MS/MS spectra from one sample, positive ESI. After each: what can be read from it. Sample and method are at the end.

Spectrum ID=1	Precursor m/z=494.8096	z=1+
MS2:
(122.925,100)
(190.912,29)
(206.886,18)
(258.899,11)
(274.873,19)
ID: Reads as inorganic or metal-containing ion. Estimated probability 0.80. RT = 1.8 min

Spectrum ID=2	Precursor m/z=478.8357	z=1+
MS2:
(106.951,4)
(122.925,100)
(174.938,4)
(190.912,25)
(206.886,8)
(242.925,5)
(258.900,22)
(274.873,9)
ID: Reads as inorganic or metal-containing ion. Estimated probability 0.80. RT = 1.8 min

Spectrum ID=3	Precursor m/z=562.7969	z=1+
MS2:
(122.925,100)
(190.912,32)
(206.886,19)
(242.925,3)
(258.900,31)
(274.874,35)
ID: Reads as inorganic or metal-containing ion. Estimated probability 0.80. RT = 1.8 min

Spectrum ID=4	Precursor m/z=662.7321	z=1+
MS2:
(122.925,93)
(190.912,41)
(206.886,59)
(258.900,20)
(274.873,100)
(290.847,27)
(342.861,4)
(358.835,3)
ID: Reads as inorganic or metal-containing ion. Estimated probability 0.80. RT = 1.8 min

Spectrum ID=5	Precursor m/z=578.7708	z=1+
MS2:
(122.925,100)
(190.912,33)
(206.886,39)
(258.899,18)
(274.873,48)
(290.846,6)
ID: Reads as inorganic or metal-containing ion. Estimated probability 0.80. RT = 1.8 min

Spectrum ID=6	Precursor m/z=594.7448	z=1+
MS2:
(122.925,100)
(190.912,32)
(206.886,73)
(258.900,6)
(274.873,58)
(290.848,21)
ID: Reads as inorganic or metal-containing ion. Estimated probability 0.80. RT = 1.8 min

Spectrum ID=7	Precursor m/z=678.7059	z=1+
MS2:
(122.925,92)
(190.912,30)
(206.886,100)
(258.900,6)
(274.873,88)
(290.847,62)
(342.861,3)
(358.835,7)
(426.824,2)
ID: Reads as inorganic or metal-containing ion. Estimated probability 0.80. RT = 1.8 min

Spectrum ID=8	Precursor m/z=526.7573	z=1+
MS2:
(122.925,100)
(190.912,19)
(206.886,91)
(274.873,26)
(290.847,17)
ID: Reads as inorganic or metal-containing ion. Estimated probability 0.80. RT = 1.8 min

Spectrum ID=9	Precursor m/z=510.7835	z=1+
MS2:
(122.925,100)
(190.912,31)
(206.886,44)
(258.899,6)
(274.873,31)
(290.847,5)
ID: Reads as inorganic or metal-containing ion. Estimated probability 0.80. RT = 1.8 min

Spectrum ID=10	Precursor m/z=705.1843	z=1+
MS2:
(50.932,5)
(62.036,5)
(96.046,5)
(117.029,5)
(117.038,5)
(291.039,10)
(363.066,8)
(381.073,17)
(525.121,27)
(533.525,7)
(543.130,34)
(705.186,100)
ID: Neutral losses: C6H10O5 to 543.130, C6H12O6 to 525.121. Likely formula C27H38O20 ([M+Na]+, ion C27H38NaO20+). This scan alone may not settle the call. Estimated probability 0.90. RT = 1.8 min

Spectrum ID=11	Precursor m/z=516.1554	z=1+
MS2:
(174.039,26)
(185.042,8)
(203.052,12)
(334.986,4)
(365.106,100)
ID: Candidate ion formulas, none certain: C26H25F3N3O3S+, score 0.52. The first would be C26H24F3N3O3S as [M+H]+. RT = 1.9 min

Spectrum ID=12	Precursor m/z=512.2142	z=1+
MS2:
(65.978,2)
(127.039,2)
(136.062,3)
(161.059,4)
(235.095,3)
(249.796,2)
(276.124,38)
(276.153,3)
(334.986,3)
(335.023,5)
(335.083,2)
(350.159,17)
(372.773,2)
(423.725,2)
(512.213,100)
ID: Ion formula probably C24H34NO11+. This scan alone may not settle the call. Estimated probability 0.69. RT = 1.9 min

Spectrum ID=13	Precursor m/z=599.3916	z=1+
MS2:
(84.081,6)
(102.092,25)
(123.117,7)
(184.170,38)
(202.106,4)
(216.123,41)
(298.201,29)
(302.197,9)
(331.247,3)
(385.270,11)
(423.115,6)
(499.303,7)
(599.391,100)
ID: Fragments with one fitting formula: 123.117 C9H15+, 102.092 C5H12NO+, 84.081 C5H10N+. Candidate ion formulas, none certain: C31H55N2O9+, score 0.17. RT = 1.9 min

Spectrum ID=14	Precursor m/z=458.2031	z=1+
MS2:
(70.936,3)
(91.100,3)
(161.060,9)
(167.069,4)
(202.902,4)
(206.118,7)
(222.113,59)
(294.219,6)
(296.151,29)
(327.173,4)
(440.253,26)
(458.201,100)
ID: Neutral losses: C6H10O5 to 296.151. Ion formula probably C21H32NO10+. Estimated probability 0.61. RT = 1.9 min

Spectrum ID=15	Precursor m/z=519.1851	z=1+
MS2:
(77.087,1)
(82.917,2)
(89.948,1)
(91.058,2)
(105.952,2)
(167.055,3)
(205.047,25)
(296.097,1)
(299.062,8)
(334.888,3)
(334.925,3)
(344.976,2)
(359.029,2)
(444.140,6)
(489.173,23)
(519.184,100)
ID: Neutral losses: CH2O to 489.173. Ion formula probably C26H31O11+. This scan alone may not settle the call. RT = 3.9 min

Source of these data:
Organism: Chrysanthemum
Mass spectrometer: Orbitrap Fusion
Material: stem
Setting: botanical garden, adult live plants
Title: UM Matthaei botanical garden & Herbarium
Tags: Plant peptides
